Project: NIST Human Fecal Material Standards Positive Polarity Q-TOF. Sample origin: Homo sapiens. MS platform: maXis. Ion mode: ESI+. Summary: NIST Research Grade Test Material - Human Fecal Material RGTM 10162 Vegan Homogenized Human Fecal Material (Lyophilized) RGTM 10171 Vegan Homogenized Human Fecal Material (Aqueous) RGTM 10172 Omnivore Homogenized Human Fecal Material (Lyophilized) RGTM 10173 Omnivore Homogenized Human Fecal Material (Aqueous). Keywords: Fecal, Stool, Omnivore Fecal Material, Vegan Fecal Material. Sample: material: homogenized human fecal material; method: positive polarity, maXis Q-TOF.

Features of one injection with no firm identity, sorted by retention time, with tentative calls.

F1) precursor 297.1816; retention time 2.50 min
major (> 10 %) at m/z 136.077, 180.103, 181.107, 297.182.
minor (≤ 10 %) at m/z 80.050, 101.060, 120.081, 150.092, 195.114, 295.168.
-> Ion formula C15H25N2O4+; adduct and structure open. This scan alone may not settle the call. (p = 0.93).
Annotated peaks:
  80.050: C5H6N+
  101.060: C5H9O2+
  120.081: C8H10N+
  136.077: C8H10NO+
  150.092: C9H12NO+
  180.103: C10H14NO2+
  195.114: C10H15N2O2+
  297.182: C15H25N2O4+ (precursor)

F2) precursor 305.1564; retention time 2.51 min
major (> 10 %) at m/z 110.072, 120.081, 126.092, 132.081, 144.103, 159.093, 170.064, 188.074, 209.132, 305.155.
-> Not annotated.

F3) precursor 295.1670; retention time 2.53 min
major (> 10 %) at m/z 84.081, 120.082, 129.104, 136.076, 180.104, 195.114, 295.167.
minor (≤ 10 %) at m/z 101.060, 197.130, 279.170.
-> Tentatively H-Tyr-Leu-OH, CC(C)CC(NC(=O)C(N)Cc1ccc(O)cc1)C(=O)O or a related isomer (C15H22N2O4, [M+H]+). (p = 0.64).
Annotated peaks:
  84.081: C5H10N+
  101.060: C5H9O2+
  120.082: C8H10N+
  129.104: C6H13N2O+
  136.076: C8H10NO+
  180.104: C10H14NO2+
  195.114: C10H15N2O2+
  197.130: C10H17N2O2+ loss of C5H6O2
  295.167: C15H23N2O4+ (precursor)

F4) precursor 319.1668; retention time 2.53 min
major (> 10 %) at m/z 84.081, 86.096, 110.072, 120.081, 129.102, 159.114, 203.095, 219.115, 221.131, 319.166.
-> Small ions: 86.096 C5H12N+, 84.081 C5H10N+. Possible markers: 86.096 (leucine or isoleucine immonium), 84.081 (lysine or pipecolate immonium). Tentative formulas, best first: C17H23N2O4+, score 0.43.

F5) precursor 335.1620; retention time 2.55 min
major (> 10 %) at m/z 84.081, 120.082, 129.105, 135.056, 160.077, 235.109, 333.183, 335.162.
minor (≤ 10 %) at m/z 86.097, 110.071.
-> Ion formula probably C17H23N2O5+. Another ion of the same compound would help confirm this. (p = 0.67).
Annotated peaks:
  84.081: C5H10N+
  86.097: C5H12N+
  120.082: C8H10N+
  129.105: C6H13N2O+
  135.056: C7H7N2O+
  160.077: C10H10NO+
  235.109: C12H15N2O3+
  335.162: C17H23N2O5+ (precursor)

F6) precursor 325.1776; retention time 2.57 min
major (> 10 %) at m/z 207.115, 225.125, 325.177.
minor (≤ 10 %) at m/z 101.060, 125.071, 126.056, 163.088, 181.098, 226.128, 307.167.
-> Ion formula probably C16H25N2O5+. This scan alone may not settle the call. (p = 0.57).
Annotated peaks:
  101.060: C5H9O2+
  125.071: C6H9N2O+
  126.056: C6H8NO2+
  163.088: C9H11N2O+
  181.098: C9H13N2O2+
  207.115: C11H15N2O2+
  225.125: C11H17N2O3+
  307.167: C16H23N2O4+ loss of H2O
  325.177: C16H25N2O5+ (precursor)

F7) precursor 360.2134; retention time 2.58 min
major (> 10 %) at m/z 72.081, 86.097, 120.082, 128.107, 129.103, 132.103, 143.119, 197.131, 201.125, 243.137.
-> Likely formula C16H29N3O6 ([M+H]+, ion C16H30N3O6+). (p = 0.78).
Annotated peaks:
  72.081: C4H10N+
  86.097: C5H12N+
  120.082: C8H10N+
  128.107: C7H14NO+
  129.103: C6H13N2O+
  132.103: C6H14NO2+
  143.119: C7H15N2O+
  197.131: C10H17N2O2+
  201.125: C9H17N2O3+
  243.137: C11H19N2O4+

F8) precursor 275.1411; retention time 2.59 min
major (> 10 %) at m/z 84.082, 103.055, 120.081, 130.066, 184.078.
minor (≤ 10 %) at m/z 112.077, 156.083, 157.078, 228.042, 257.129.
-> Likely formula C15H18N2O3 ([M+H]+, ion C15H19N2O3+). (p = 0.83).
Annotated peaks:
  84.082: C5H10N+
  103.055: C8H7+
  112.077: C6H10NO+
  120.081: C8H10N+
  130.066: C9H8N+
  156.083: C11H10N+
  157.078: C10H9N2+
  184.078: C12H10NO+ loss of C3H9NO2
  257.129: C15H17N2O2+ loss of H2O

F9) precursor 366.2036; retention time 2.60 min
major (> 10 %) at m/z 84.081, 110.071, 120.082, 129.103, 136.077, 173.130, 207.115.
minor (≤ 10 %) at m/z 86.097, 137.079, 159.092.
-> Likely formula C18H27N3O5 ([M+H]+, ion C18H28N3O5+). (p = 0.97).
Annotated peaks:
  84.081: C5H10N+
  86.097: C5H12N+
  110.071: C5H8N3+
  120.082: C8H10N+
  129.103: C6H13N2O+
  136.077: C8H10NO+
  159.092: C10H11N2+
  173.130: C8H17N2O2+
  207.115: C11H15N2O2+
Candidates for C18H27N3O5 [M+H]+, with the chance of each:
  Ala-Tyr-Leu, CC(C)CC(NC(=O)C(Cc1ccc(O)cc1)NC(=O)C(C)N)C(=O)O, p=5%
  Ala-Tyr-Ile, CCC(C)C(NC(=O)C(Cc1ccc(O)cc1)NC(=O)C(C)N)C(=O)O, p=4%
  Tyr-Ala-Leu, CC(C)CC(NC(=O)C(C)NC(=O)C(N)Cc1ccc(O)cc1)C(=O)O, p=4%
  none of these, p=87%

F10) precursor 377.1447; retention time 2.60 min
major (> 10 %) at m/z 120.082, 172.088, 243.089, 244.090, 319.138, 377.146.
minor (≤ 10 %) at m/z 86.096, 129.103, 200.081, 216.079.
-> Tentatively Riboflavin, Cc1cc2nc3c(=O)[nH]c(=O)nc-3n(CC(O)C(O)C(O)CO)c2cc1C (C17H20N4O6, [M+H]+). This scan alone may not settle the call. (p = 0.54).
Annotated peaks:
  86.096: C5H12N+
  120.082: C8H10N+
  129.103: C6H13N2O+
  172.088: C10H10N3+
  200.081: C11H10N3O+
  216.079: C11H10N3O2+
  377.146: C17H21N4O6+ (precursor)
Candidates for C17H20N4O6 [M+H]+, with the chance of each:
  Riboflavin, Cc1cc2nc3c(=O)[nH]c(=O)nc-3n(CC(O)C(O)C(O)CO)c2cc1C, p=54%
  Cc1cc2nc3[nH]c(=O)n(CC(O)C(O)C(O)CO)c(=O)c3nc2cc1C, p=7%
  Cc1cc2nc(-c3nnco3)c(=O)n(CC(O)C(O)C(O)CO)c2cc1C, p=6%
  Cc1cccc2c1nc1c(=O)n(C)c(=O)nc-1n2CC(O)C(O)C(O)CO, p=5%
  none of these, p=28%

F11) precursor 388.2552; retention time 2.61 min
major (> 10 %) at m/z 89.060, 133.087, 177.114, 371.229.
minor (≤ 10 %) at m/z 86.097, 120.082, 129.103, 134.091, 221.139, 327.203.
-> Likely Octaethylene glycol, OCCOCCOCCOCCOCCOCCOCCOCCO (C16H34O9, [M+NH4]+). Class: Organooxygen compounds. (p = 0.88).
Annotated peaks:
  89.060: C4H9O2+
  133.087: C6H13O3+
  177.114: C8H17O4+
  327.203: C14H31O8+ loss of C2H7NO
  371.229: C16H35O9+ loss of NH3
Candidates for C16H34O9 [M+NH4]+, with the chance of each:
  Octaethylene glycol, OCCOCCOCCOCCOCCOCCOCCOCCO, p=88%
  none of these, p=12%

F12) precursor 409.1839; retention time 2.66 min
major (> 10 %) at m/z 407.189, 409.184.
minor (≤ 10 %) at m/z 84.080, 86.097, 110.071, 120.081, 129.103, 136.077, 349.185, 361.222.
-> Small ions: 86.097 C5H12N+, 84.080 C5H10N+.

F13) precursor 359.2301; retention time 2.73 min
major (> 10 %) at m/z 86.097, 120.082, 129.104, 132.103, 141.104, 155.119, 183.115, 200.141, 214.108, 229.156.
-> Likely formula C16H30N4O5 ([M+H]+, ion C16H31N4O5+). Class: Polypeptides. (p = 0.95).
Annotated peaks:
  86.097: C5H12N+
  120.082: C8H10N+
  129.104: C6H13N2O+
  132.103: C6H14NO2+
  141.104: C7H13N2O+
  155.119: C8H15N2O+
  183.115: C9H15N2O2+
  200.141: C9H18N3O2+
  214.108: C10H16NO4+
  229.156: C11H21N2O3+
Candidates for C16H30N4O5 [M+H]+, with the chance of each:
  Asn-Leu-Leu, CC(C)CC(NC(=O)C(CC(C)C)NC(=O)C(N)CC(N)=O)C(=O)O, p=30%
  none of these, p=70%

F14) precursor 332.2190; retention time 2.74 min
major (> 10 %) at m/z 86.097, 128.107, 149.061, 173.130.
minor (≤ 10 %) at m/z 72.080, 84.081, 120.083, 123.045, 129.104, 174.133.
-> Tentatively Ser-Ile-Leu, CCC(C)C(NC(=O)C(N)CO)C(=O)NC(CC(C)C)C(=O)O or a related isomer (C15H29N3O5, [M+H]+). (p = 0.50).
Annotated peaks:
  72.080: C4H10N+
  84.081: C5H10N+
  86.097: C5H12N+
  120.083: C8H10N+
  123.045: C7H7O2+
  128.107: C7H14NO+
  129.104: C6H13N2O+
  149.061: C9H9O2+
  173.130: C8H17N2O2+
Candidates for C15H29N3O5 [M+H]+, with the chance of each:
  Ser-Ile-Ile, CCC(C)C(NC(=O)C(NC(=O)C(N)CO)C(C)CC)C(=O)O, p=16%
  Ser-Ile-Leu, CCC(C)C(NC(=O)C(N)CO)C(=O)NC(CC(C)C)C(=O)O, p=10%
  Ser-Leu-Leu, CC(C)CC(NC(=O)C(CC(C)C)NC(=O)C(N)CO)C(=O)O, p=4%
  Ser-Leu-Ile, CCC(C)C(NC(=O)C(CC(C)C)NC(=O)C(N)CO)C(=O)O, p=4%
  none of these, p=66%

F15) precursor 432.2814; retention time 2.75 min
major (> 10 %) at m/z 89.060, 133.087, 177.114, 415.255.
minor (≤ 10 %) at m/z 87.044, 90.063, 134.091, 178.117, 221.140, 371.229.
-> Likely Nonaethylene glycol, OCCOCCOCCOCCOCCOCCOCCOCCOCCO (C18H38O10, [M+NH4]+). (p = 0.88).
Annotated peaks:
  87.044: C4H7O2+
  89.060: C4H9O2+
  133.087: C6H13O3+
  177.114: C8H17O4+
  221.140: C10H21O5+
  415.255: C18H39O10+ loss of NH3
Candidates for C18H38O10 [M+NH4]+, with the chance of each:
  Nonaethylene glycol, OCCOCCOCCOCCOCCOCCOCCOCCOCCO, p=88%
  none of these, p=12%

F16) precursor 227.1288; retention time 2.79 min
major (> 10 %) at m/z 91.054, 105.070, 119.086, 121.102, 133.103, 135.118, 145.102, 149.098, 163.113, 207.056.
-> Mass differences fit CH2O2 + H2O to 163.113. Tentative formulas, best first: C12H19O4+, score 0.43.

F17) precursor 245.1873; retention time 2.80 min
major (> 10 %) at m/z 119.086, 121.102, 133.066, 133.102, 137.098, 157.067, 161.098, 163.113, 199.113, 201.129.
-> Likely formula C12H24N2O3 ([M+H]+, ion C12H25N2O3+). This scan alone may not settle the call. (p = 0.77).
Annotated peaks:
  119.086: C9H11+
  121.102: C9H13+
  133.066: C9H9O+
  133.102: C10H13+
  137.098: C9H13O+
  163.113: C11H15O+ loss of CH10N2O2

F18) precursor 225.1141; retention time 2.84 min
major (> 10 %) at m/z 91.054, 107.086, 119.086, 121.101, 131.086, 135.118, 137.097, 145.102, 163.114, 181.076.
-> Likely formula C12H16O4 ([M+H]+, ion C12H17O4+). (p = 0.76).
Annotated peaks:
  91.054: C7H7+
  107.086: C8H11+
  119.086: C9H11+
  121.101: C9H13+
  131.086: C10H11+ loss of C2H6O4
  135.118: C10H15+ loss of C2H2O4
  137.097: C9H13O+ loss of C3H4O3
  145.102: C11H13+ loss of CH4O4
  163.114: C11H15O+ loss of CH2O3

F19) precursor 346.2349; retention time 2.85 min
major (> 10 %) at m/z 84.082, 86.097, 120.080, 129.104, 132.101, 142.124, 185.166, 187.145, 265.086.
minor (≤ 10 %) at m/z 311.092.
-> Tentatively Thr-Leu-Ile, CCC(C)C(NC(=O)C(CC(C)C)NC(=O)C(N)C(C)O)C(=O)O or a related isomer (C16H31N3O5, [M+H]+). (p = 0.52).
Annotated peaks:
  84.082: C5H10N+
  86.097: C5H12N+
  120.080: C8H10N+
  129.104: C6H13N2O+
  142.124: C8H16NO+
  185.166: C10H21N2O+
  187.145: C9H19N2O2+

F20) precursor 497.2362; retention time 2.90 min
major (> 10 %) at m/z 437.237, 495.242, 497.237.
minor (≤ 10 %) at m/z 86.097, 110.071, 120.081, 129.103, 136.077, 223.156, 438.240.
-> Ion formula probably C20H42KO11+. Another ion of the same compound would help confirm this.

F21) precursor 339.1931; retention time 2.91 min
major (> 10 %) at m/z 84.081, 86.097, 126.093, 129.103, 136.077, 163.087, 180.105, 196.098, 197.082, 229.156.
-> Small ions: 86.097 C5H12N+, 84.081 C5H10N+. Possible markers: 86.097 (leucine or isoleucine immonium), 84.081 (lysine or pipecolate immonium). Tentative formulas, best first: C17H27N2O5+, score 0.24.

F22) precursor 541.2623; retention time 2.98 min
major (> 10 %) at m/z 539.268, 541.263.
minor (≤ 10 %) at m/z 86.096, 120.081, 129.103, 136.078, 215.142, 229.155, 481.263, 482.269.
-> Ion formula probably C22H46KO12+. Another ion of the same compound would help confirm this.

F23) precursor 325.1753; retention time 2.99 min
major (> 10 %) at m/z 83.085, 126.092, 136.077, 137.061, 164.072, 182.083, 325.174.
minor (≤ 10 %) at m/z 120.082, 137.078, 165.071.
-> Ion formula probably C16H25N2O5+. The call may need more than this one scan. (p = 0.62).
Annotated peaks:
  83.085: C6H11+
  120.082: C8H10N+
  126.092: C7H12NO+
  136.077: C8H10NO+
  137.061: C8H9O2+
  164.072: C9H10NO2+
  165.071: C13H9+
  182.083: C9H12NO3+

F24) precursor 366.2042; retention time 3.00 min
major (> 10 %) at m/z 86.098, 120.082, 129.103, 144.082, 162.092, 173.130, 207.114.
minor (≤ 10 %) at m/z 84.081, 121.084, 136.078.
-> Likely formula C18H27N3O5 ([M+H]+, ion C18H28N3O5+). (p = 0.95).
Annotated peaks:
  84.081: C5H10N+
  86.098: C5H12N+
  120.082: C8H10N+
  129.103: C6H13N2O+
  136.078: C8H10NO+
  144.082: C10H10N+
  162.092: C10H12NO+
  173.130: C8H17N2O2+
  207.114: C11H15N2O2+
Candidates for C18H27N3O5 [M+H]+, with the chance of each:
  Ser-Phe-Leu, CC(C)CC(NC(=O)C(Cc1ccccc1)NC(=O)C(N)CO)C(=O)O, p=23%
  Ser-Phe-Ile, CCC(C)C(NC(=O)C(Cc1ccccc1)NC(=O)C(N)CO)C(=O)O, p=15%
  none of these, p=62%

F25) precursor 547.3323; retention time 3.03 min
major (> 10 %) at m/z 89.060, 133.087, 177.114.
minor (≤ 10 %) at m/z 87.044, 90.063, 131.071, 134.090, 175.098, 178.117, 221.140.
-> Likely dodecaethylene glycol, OCCOCCOCCOCCOCCOCCOCCOCCOCCOCCOCCOCCO (C24H50O13, [M+H]+). (p = 0.83).
Annotated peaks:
  87.044: C4H7O2+
  89.060: C4H9O2+
  133.087: C6H13O3+
  177.114: C8H17O4+
Candidates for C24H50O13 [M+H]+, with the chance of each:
  dodecaethylene glycol, OCCOCCOCCOCCOCCOCCOCCOCCOCCOCCOCCOCCO, p=83%
  none of these, p=17%

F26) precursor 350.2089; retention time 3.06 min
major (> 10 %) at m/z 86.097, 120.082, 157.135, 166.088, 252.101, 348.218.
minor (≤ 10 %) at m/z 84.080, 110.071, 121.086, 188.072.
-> Tentatively Ala-Leu-Phe, CC(C)CC(NC(=O)C(C)N)C(=O)NC(Cc1ccccc1)C(=O)O or a related isomer (C18H27N3O4, [M+H]+). (p = 0.52).
Annotated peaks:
  84.080: C5H10N+
  86.097: C5H12N+
  110.071: C5H8N3+
  120.082: C8H10N+
  157.135: C8H17N2O+
  166.088: C9H12NO2+
  188.072: C11H10NO2+
  252.101: C11H14N3O4+ loss of C7H14
Candidates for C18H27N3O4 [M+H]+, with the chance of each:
  Ala-Leu-Phe, CC(C)CC(NC(=O)C(C)N)C(=O)NC(Cc1ccccc1)C(=O)O, p=6%
  Ala-Ile-Phe, CCC(C)C(NC(=O)C(C)N)C(=O)NC(Cc1ccccc1)C(=O)O, p=5%
  Ala-Phe-Leu, CC(C)CC(NC(=O)C(Cc1ccccc1)NC(=O)C(C)N)C(=O)O, p=5%
  Leu-Ala-Phe, CC(C)CC(N)C(=O)NC(C)C(=O)NC(Cc1ccccc1)C(=O)O, p=4%
  none of these, p=80%

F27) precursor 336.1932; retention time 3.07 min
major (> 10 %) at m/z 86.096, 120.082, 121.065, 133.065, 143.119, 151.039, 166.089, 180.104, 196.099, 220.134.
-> Tentatively Gly-Leu-Phe, CC(C)CC(NC(=O)CN)C(=O)NC(Cc1ccccc1)C(=O)O or a related isomer (C17H25N3O4, [M+H]+). (p = 0.50).
Annotated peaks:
  86.096: C5H12N+
  120.082: C8H10N+
  121.065: C8H9O+
  133.065: C9H9O+
  143.119: C7H15N2O+
  151.039: C8H7O3+
  166.089: C9H12NO2+
  180.104: C10H14NO2+
  196.099: C10H14NO3+
  220.134: C13H18NO2+
Candidates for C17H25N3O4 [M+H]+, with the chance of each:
  Gly-Leu-Phe, CC(C)CC(NC(=O)CN)C(=O)NC(Cc1ccccc1)C(=O)O, p=34%
  Leu-Gly-Phe, CC(C)CC(N)C(=O)NCC(=O)NC(Cc1ccccc1)C(=O)O, p=16%
  Ile-Gly-Phe, CCC(C)C(N)C(=O)NCC(=O)NC(Cc1ccccc1)C(=O)O, p=4%
  Gly-Ile-Phe, CCC(C)C(NC(=O)CN)C(=O)NC(Cc1ccccc1)C(=O)O, p=4%
  Phe-Gly-Leu, CC(C)CC(NC(=O)CNC(=O)C(N)Cc1ccccc1)C(=O)O, p=4%
  none of these, p=38%

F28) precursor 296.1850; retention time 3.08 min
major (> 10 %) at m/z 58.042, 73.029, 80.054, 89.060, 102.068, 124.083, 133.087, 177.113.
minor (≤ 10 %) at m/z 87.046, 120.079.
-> Small ions: 89.060 C4H9O2+, 87.046 C4H7O2+, 73.029 C3H5O2+. Possible markers: 89.060 (polyethylene glycol unit). Tentative formulas, best first: C16H26NO4+, score 0.25.

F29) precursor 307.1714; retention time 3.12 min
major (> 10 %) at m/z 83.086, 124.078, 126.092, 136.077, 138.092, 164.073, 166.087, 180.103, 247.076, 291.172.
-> Small ions: 83.086 C6H11+.

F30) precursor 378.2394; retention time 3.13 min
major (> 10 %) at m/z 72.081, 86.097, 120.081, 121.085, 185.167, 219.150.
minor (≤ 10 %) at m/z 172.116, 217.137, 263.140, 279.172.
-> Likely formula C20H31N3O4 ([M+H]+, ion C20H32N3O4+). (p = 0.96).
Annotated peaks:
  72.081: C4H10N+
  86.097: C5H12N+
  120.081: C8H10N+
  185.167: C10H21N2O+
  217.137: C13H17N2O+
  219.150: C13H19N2O+
  263.140: C14H19N2O3+
  279.172: C15H23N2O3+ loss of C5H9NO
Candidates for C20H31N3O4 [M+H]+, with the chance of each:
  Phe-Val-Ile, CCC(C)C(NC(=O)C(NC(=O)C(N)Cc1ccccc1)C(C)C)C(=O)O, p=5%
  Phe-Leu-Val, CC(C)CC(NC(=O)C(N)Cc1ccccc1)C(=O)NC(C(=O)O)C(C)C, p=5%
  Phe-Ile-Val, CCC(C)C(NC(=O)C(N)Cc1ccccc1)C(=O)NC(C(=O)O)C(C)C, p=4%
  none of these, p=86%

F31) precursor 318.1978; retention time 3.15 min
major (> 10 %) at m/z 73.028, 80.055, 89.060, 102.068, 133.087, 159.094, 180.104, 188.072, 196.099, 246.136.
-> Small ions: 89.060 C4H9O2+, 73.028 C3H5O2+. Possible markers: 89.060 (polyethylene glycol unit).

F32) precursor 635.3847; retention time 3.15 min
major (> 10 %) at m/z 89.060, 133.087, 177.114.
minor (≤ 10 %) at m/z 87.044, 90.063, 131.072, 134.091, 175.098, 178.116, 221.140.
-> Likely HO-PEG14-OH, OCCOCCOCCOCCOCCOCCOCCOCCOCCOCCOCCOCCOCCOCCO (C28H58O15, [M+H]+). (p = 0.82).
Annotated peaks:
  87.044: C4H7O2+
  89.060: C4H9O2+
  131.072: C6H11O3+
  133.087: C6H13O3+
  175.098: C8H15O4+
  177.114: C8H17O4+
  221.140: C10H21O5+
Candidates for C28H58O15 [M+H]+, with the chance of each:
  HO-PEG14-OH, OCCOCCOCCOCCOCCOCCOCCOCCOCCOCCOCCOCCOCCOCCO, p=82%
  none of these, p=18%

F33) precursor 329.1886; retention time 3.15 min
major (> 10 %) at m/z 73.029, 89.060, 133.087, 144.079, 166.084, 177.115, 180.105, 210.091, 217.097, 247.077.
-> Small ions: 89.060 C4H9O2+, 73.029 C3H5O2+. Possible markers: 89.060 (polyethylene glycol unit).

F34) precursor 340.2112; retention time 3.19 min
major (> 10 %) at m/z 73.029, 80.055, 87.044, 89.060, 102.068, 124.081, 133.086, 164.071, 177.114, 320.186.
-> Small ions: 89.060 C4H9O2+, 87.044 C4H7O2+, 73.029 C3H5O2+. Possible markers: 89.060 (polyethylene glycol unit). Tentative formulas, best first: C18H30NO5+, score 0.26.
